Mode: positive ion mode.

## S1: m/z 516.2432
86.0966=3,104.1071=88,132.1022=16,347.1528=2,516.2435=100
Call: Small ions: 132.1022 C6H14NO2+, 104.1071 C5H14NO+. No confident formula. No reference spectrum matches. Observed at 10.5 min.

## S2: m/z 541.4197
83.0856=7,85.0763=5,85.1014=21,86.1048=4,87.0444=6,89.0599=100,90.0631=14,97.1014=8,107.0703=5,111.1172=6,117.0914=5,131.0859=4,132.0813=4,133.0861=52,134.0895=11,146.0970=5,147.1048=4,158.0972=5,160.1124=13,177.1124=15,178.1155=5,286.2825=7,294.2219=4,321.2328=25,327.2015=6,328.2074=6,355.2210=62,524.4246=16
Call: Small ions: 160.1124 C11H14N+, 133.0861 C6H13O3+, 111.1172 C8H15+, 97.1014 C7H13+, 89.0599 C4H9O2+, 87.0444 C4H7O2+, 85.1014 C6H13+, 83.0856 C6H11+. No confident formula. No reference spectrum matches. Observed at 11.4 min.

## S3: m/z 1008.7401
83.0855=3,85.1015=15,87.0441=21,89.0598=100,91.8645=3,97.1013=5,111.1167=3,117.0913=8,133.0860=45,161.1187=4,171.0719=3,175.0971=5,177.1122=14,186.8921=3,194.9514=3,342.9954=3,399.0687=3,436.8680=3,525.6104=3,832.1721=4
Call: [M+NH4]+ of C50H102O18; a weak lead is CCCCCCCCCCCCCCCCOCCOCCOCCOCCOCCOCCOCCOCCOCCOCCOCCOCCOCCOCCOCCOCCOCCO or something close to it. (p = 0.55). Observed at 11.7 min.
Peak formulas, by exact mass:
- m/z 85.1015 C6H13+
- m/z 87.0441 C4H7O2+
- m/z 89.0598 C4H9O2+
- m/z 97.1013 C7H13+
- m/z 117.0913 C6H13O2+
- m/z 133.0860 C6H13O3+
- m/z 175.0971 C8H15O4+
- m/z 177.1122 C8H17O4+
Possible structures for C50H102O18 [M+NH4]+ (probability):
- CCCCCCCCCCCCCCCCOCCOCCOCCOCCOCCOCCOCCOCCOCCOCCOCCOCCOCCOCCOCCOCCOCCO, p=0.55
- not listed, p=0.45

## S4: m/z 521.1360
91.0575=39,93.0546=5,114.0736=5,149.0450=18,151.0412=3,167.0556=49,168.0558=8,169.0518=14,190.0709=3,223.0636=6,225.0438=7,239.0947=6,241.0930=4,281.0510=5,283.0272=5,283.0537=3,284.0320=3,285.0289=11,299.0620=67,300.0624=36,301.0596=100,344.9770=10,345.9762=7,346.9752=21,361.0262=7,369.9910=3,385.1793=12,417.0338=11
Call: Small ions: 168.0558 C10H6N3+, 149.0450 C5H9O5+. No confident formula. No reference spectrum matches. Observed at 12.1 min.

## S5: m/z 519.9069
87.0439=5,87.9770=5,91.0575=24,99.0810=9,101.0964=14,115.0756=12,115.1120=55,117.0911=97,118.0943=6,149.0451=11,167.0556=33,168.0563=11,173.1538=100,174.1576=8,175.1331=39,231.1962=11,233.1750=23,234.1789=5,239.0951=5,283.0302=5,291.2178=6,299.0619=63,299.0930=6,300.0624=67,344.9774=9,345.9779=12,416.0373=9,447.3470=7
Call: Small ions: 173.1538 C10H21O2+, 149.0451 C5H9O5+, 117.0911 C6H13O2+, 115.1120 C7H15O+, 115.0756 C6H11O2+, 101.0964 C6H13O+, 99.0810 C6H11O+. No confident formula. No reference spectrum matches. Observed at 12.1 min.

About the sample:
Source given for the study: environmental samples
Mass spectrometer: Q Exactive
Method: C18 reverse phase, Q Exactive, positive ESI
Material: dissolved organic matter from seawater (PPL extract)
Extract: solid phase extraction (PPL), methanol
Dataset: Lab ETNP 2017 and 2018
